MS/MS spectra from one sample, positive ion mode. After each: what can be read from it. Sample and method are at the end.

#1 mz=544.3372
* (485.2612, 100) [C23H43NaO7P+]
* (486.2626, 27)
* (339.2864, 26)
* (146.9779, 26)
* (153.0910, 20) [C9H13O2+]
* (504.3422, 14)
* (380.6671, 12)
* (86.0916, 10)
* (394.1644, 10)
* (293.1374, 10)
* (370.1169, 9)
* (207.9841, 9)
* (451.6643, 9)
* (104.0995, 9)
* (327.0999, 9)
* (493.2278, 8)
* (500.2864, 8)
* (417.9536, 8)
* (276.1915, 8) [C15H27NNaO2+]
* (331.2335, 8)
* (460.2586, 8)
* (148.9833, 8)
* (187.0819, 7)
* (232.0757, 7)
* (305.0601, 7)
* (340.2986, 7)
* (176.9890, 7)
* (195.1210, 7)
* (219.2059, 7)
* (265.2637, 7)
* (164.9814, 7)
* (359.1351, 7)
* (402.1183, 7)
* (234.0598, 7)
* (467.2190, 7)
* (340.8337, 6)
Assignment: C26H52NNaO7P+; most likely C26H52NO7P as [M+Na]+. No structure assigned. Class: Glycerophospholipids. It comes off at 413 s.

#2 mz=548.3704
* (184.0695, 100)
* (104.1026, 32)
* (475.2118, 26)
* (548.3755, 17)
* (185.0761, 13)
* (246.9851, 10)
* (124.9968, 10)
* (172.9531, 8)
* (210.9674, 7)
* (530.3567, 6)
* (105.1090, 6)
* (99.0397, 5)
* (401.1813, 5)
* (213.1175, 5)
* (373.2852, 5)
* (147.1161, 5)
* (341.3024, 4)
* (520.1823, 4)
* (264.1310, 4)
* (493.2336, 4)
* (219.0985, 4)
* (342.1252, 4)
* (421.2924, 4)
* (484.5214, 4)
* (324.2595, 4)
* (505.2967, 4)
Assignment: Composition C28H55NO7P+; not identified further. It comes off at 424 s.

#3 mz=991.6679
* (496.3398, 100)
* (497.3499, 29)
* (991.6600, 18) [precursor]
* (518.3204, 14)
* (989.8564, 9)
* (498.3475, 8)
* (104.1027, 8)
* (638.3347, 8)
* (813.3295, 8)
* (204.0854, 7) [C8H14NO5+]
* (578.3224, 7) [C24H54NO10P2+]
* (519.3462, 7)
* (233.0677, 6)
* (663.9403, 6)
* (314.2850, 6) [C22H36N+]
* (614.3654, 6) [C28H57NO11P+]
* (714.6614, 6)
* (740.4491, 6) [C32H72NO13P2+]
* (385.2076, 6)
* (510.3494, 6)
* (184.0654, 5)
* (459.2939, 5)
* (497.1248, 5)
* (929.4230, 5)
* (529.3132, 5)
* (898.5834, 5)
* (613.3545, 5)
* (341.3024, 5) [C21H41O3+]
* (277.1526, 5) [C15H21N2O3+]
* (522.2840, 5)
* (468.1880, 4)
* (976.4883, 4)
* (475.2120, 4)
* (662.2101, 4)
* (799.8572, 4)
* (922.1084, 4)
Assignment: Composition C48H101N2O14P2+; not identified further. This scan alone may not settle the call. It comes off at 403 s.

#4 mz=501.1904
* (275.1423, 100)
* (293.1508, 65)
* (121.0598, 55)
* (179.0843, 44) [C14H11+]
* (276.1455, 38)
* (265.1593, 36)
* (295.1483, 31)
* (296.1511, 25)
* (205.0607, 25)
* (185.0760, 23)
* (313.1539, 20)
* (260.1167, 20)
* (171.0778, 17)
* (159.0793, 16) [C11H11O+]
* (237.1197, 16)
* (173.0591, 16)
* (186.0707, 15)
* (135.0760, 14)
* (247.1438, 14)
* (145.0602, 14)
* (184.0752, 13)
* (361.1385, 13)
* (157.0964, 12)
* (261.1231, 11)
* (177.0645, 10)
* (285.1612, 10) [C22H21+]
* (233.0963, 10)
* (262.1251, 10)
* (133.1000, 9) [C10H13+]
* (139.0504, 9)
* (252.1408, 9)
* (264.1136, 9)
* (288.1096, 9)
* (247.1088, 9) [C18H15O+]
* (158.1056, 9)
* (221.0937, 8) [C16H13O+]
Assignment: [M+H]+ of C25H31F3O5S; best candidate, uncertain: Fluticasone propionate, CCC(=O)OC1(C(=O)SCF)C(C)CC2C3CC(F)C4=CC(=O)C=CC4(C)C3(F)C(O)CC21C. Class: Steroids and steroid derivatives. It comes off at 393 s.
Ranked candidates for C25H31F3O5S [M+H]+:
  Fluticasone propionate, CCC(=O)OC1(C(=O)SCF)C(C)CC2C3CC(F)C4=CC(=O)C=CC4(C)C3(F)C(O)CC21C: 0.58
  CCC(=O)OC1(C(=S)OCF)C(C)CC2C3CC(F)C4=CC(=O)C=CC4(C)C3(F)C(O)CC21C: 0.09
  CC1CC2C3CC(F)C4=CC(=O)C=CC4(C)C3(F)C(O)CC2(C)C1(CCC(=O)O)C(=O)SCF: 0.04
  CC1CC2C3CC(F)C4=CC(=O)C=CC4(C)C3(F)C(O)CC2(C)C1(CC(=O)CO)C(=O)SCF: 0.03
  other: 0.26

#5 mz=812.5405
* (184.0699, 100)
* (207.9965, 57)
* (629.5565, 21)
* (627.5292, 14)
* (812.5350, 12) [precursor]
* (337.2786, 11)
* (168.0650, 10) [C8H10NO3+]
* (605.5610, 8) [C43H73O+]
* (630.5492, 8)
* (104.1005, 8)
* (120.9621, 7)
* (264.2741, 7)
* (123.1123, 7)
* (631.5696, 7) [C41H75O4+]
* (274.0890, 7)
* (339.2894, 7) [C21H39O3+]
* (341.3071, 6)
* (669.6129, 6)
* (185.0713, 5)
* (628.5320, 5)
* (268.2571, 5)
* (213.9748, 5) [C3H5NO8P+]
* (342.3044, 4)
Assignment: C44H79NO10P+; most likely C44H78NO10P as [M+H]+. No structure assigned. Class: Glycerophospholipids. It comes off at 398 s.

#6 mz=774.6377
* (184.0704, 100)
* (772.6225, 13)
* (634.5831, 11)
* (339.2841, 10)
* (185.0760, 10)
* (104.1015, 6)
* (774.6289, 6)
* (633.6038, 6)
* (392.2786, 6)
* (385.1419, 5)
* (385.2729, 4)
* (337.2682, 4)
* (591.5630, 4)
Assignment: Ion formula probably C44H89NO7P+. It comes off at 425 s.

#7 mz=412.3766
* (312.2870, 100) [C19H38NO2+]
* (255.2295, 90) [C16H31O2+]
* (119.0796, 27)
* (412.3723, 27)
* (190.9597, 25)
* (256.2271, 19) [C15H30NO2+]
* (135.0754, 14)
* (172.9486, 11)
* (102.0852, 10)
* (272.2555, 9) [C16H34NO2+]
* (154.9351, 8)
* (239.0540, 7)
* (107.0813, 7)
* (98.9808, 6)
* (215.0679, 6)
* (313.2835, 6)
* (101.0659, 6)
* (338.2993, 6)
* (314.2960, 6)
* (122.0204, 5)
* (112.1168, 5)
* (219.0916, 5)
* (241.9752, 5)
* (128.1037, 5)
* (127.9683, 5)
* (358.2533, 5)
* (134.0629, 5)
* (358.3187, 5)
* (327.1610, 5)
* (244.9113, 5)
* (307.2982, 5) [C21H39O+]
* (357.2227, 5)
* (337.2118, 5)
* (201.0198, 4)
* (256.7278, 4)
* (184.1669, 4)
Assignment: Composition C25H50NO3+; not identified further. This scan alone may not settle the call. It comes off at 427 s.

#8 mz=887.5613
* (627.5317, 100) [C41H71O4+]
* (628.5331, 51)
* (283.0194, 43) [C8H12O9P+]
* (629.5433, 42)
* (341.3080, 37)
* (630.5483, 14)
* (90.0589, 14)
* (342.3117, 12)
* (203.1754, 12)
* (184.0664, 11)
* (486.2859, 10)
* (605.5438, 10)
* (547.2466, 9) [C22H44O13P+]
* (233.1406, 9)
* (885.5361, 9)
* (631.5781, 9)
* (259.9417, 8)
* (183.1539, 8)
* (781.3154, 8)
* (790.4190, 8)
* (764.5169, 7)
* (301.0255, 7)
* (743.8013, 7)
* (481.2291, 7)
* (802.2225, 7)
* (363.1835, 7)
* (566.3291, 7)
* (606.5525, 6)
* (705.0905, 6)
* (377.1583, 6)
* (849.5720, 6)
* (519.8980, 6)
* (467.3475, 6)
* (181.0521, 6)
* (392.2005, 6)
* (471.2801, 6)
Assignment: Likely the lipid PI 38:4 (C47H83O13P, [M+H]+). It comes off at 426 s.

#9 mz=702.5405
* (339.2887, 100) [C21H39O3+]
* (184.0725, 90)
* (340.2953, 16)
* (364.2552, 12)
* (603.5345, 10) [C39H71O4+]
* (561.5309, 9) [C34H74O3P+]
* (205.1932, 9) [C15H25+]
* (81.0620, 9)
* (308.2962, 8) [C20H38NO+]
* (605.8197, 8)
* (364.0950, 7)
* (446.3858, 7)
* (365.2865, 7)
* (136.1116, 7) [C9H14N+]
* (316.9875, 7)
* (216.0609, 6) [C5H15NO6P+]
* (564.5384, 6)
* (267.2808, 6)
* (637.3116, 6)
* (219.1304, 6)
* (306.2773, 6) [C20H36NO+]
* (611.0837, 6)
* (316.7498, 6)
* (540.0627, 6)
* (604.5537, 6)
* (605.4446, 6)
* (216.0935, 6)
* (239.0938, 6)
* (180.1794, 6)
* (107.0820, 6)
* (606.4161, 6)
* (411.2043, 6)
* (121.0792, 5)
* (224.2075, 5)
* (370.1300, 5)
* (562.4410, 5)
Assignment: Ion formula probably C39H77NO7P+. Class: Glycerophospholipids. It comes off at 422 s.

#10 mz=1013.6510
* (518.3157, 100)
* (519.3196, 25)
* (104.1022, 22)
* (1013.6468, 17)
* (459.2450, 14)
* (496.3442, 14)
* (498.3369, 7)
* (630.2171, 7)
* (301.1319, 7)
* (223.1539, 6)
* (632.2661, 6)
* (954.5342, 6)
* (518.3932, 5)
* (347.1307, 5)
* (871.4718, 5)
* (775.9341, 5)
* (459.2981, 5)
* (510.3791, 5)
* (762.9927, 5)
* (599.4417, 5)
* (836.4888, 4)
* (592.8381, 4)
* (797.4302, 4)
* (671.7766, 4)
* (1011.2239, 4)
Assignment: Composition C48H100N2NaO14P2+; not identified further. Another ion of the same compound would help confirm this. It comes off at 402 s.

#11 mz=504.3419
* (445.2669, 100) [C21H43NaO6P+]
* (459.2499, 24)
* (176.9899, 19)
* (313.2713, 18) [C19H37O3+]
* (195.0015, 17) [C3H9NaO6P+]
* (104.1013, 16)
* (504.3432, 15) [precursor]
* (415.2152, 12)
* (446.2624, 11) [C20H42NNaO6P+]
* (460.2452, 10)
* (277.0963, 9)
* (104.1158, 9)
* (363.2924, 9)
* (445.4023, 9)
* (138.1019, 8)
* (402.2101, 8)
* (146.9845, 7) [C4H4O4P+]
* (369.8769, 7)
* (158.9214, 7)
* (173.0178, 7)
* (321.9071, 7)
* (339.2899, 7) [C21H39O3+]
* (256.0400, 6)
* (340.3192, 6) [C21H42NO2+]
* (416.1749, 6)
* (188.1498, 6)
* (155.0064, 6)
* (190.9533, 6)
* (184.0678, 6)
* (449.2234, 6)
* (337.2030, 6)
* (435.2345, 6)
* (176.1134, 6)
* (314.2827, 6) [C22H36N+]
* (95.0787, 5)
* (174.9813, 5)
Assignment: C24H52NNaO6P+; most likely C24H52NO6P as [M+Na]+. No structure assigned. Class: Glycerophospholipids. This scan alone may not settle the call. It comes off at 411 s.

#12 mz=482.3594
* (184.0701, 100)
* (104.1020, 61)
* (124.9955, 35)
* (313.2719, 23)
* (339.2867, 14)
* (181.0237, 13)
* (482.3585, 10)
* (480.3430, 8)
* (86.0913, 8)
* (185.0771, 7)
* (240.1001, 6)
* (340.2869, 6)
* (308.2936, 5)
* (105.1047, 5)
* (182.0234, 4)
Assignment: Ion formula probably C24H53NO6P+. Another ion of the same compound would help confirm this. Some main peaks are unassigned, so the spectrum may be mixed. It comes off at 412 s.

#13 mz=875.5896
* (438.2985, 100)
* (439.2984, 19)
* (266.2820, 12) [C18H36N+]
* (440.3037, 7)
* (284.2929, 6) [C18H38NO+]
* (420.2851, 6)
Assignment: Tentatively the lipid LPE O-16:1 (C21H44NO6P, [2M+H]+). Another ion of the same compound would help confirm this. It comes off at 411 s.

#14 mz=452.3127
* (280.2975, 100) [C19H38N+]
* (298.3076, 43) [C19H40NO+]
* (281.3010, 39)
* (155.0073, 15)
* (280.3399, 14)
* (378.2737, 12) [C19H41NO4P+]
* (98.9796, 11)
* (112.1084, 11)
* (132.9530, 10)
* (84.0792, 9) [C5H10N+]
* (308.7697, 9)
* (190.9621, 9)
* (256.0814, 9)
* (350.9747, 8)
* (99.0358, 8)
* (152.8150, 8)
* (237.1205, 8)
* (254.2817, 8) [C17H36N+]
* (356.2416, 8)
* (439.2053, 7)
* (111.1084, 7)
* (376.0267, 7)
* (198.9335, 7)
* (273.9630, 7)
* (95.0699, 7)
* (179.1804, 7) [C13H23+]
* (248.9923, 6)
* (194.9543, 6)
* (299.3045, 6)
* (203.0973, 6)
* (331.9128, 6)
* (180.0092, 6)
* (340.2203, 6)
* (358.2586, 6)
* (359.2056, 6)
* (433.2909, 6)
Assignment: Ion formula probably C22H47NO6P+. It comes off at 426 s.

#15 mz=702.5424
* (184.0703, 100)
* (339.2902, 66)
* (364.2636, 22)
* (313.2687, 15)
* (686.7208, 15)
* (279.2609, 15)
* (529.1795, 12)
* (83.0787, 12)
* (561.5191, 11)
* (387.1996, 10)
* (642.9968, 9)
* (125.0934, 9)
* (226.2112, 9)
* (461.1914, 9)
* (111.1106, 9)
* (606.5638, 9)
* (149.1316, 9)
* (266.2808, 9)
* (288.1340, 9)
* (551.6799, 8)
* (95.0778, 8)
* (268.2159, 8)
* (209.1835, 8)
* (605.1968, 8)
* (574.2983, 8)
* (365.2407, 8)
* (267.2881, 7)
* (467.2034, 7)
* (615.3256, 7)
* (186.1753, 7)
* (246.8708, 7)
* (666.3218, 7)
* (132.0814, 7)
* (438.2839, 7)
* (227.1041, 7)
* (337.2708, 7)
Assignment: Ion formula probably C39H77NO7P+. It comes off at 390 s.

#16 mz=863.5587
* (603.5366, 100) [C39H71O4+]
* (605.5480, 41) [C39H73O4+]
* (604.5325, 40)
* (95.0796, 18)
* (341.3046, 14) [C21H41O3+]
* (606.5548, 13)
* (536.7201, 12)
* (264.2652, 11)
* (801.1172, 11)
* (121.1043, 11)
* (551.7054, 10)
* (208.0040, 10)
* (716.1201, 10)
* (268.1588, 10)
* (606.7434, 9)
* (552.8255, 9)
* (322.6803, 9)
* (510.3501, 8)
* (523.2955, 8)
* (265.2738, 8)
* (449.3014, 8)
* (681.6002, 8) [C42H81O6+]
* (452.3192, 8)
* (357.2356, 8)
* (541.2933, 8)
* (389.3182, 8)
* (237.1369, 8)
* (240.1326, 7)
* (268.2650, 7)
* (707.2082, 7)
* (652.2737, 7)
* (184.0716, 7)
* (729.5879, 7) [C42H81O9+]
* (81.0643, 7)
* (283.0235, 7)
* (504.3356, 7)
Assignment: Ion formula probably C45H84O13P+. It comes off at 426 s.

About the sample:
Organism: Homo sapiens
Instrument: maXis
Study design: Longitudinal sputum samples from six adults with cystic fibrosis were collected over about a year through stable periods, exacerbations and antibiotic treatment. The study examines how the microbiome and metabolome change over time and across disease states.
Extract: ethyl acetate and methanol
Clinical group: cystic fibrosis
Material: sputum
Method: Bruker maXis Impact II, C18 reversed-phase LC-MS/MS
Data set: Longitudinal CF Sputum Samples
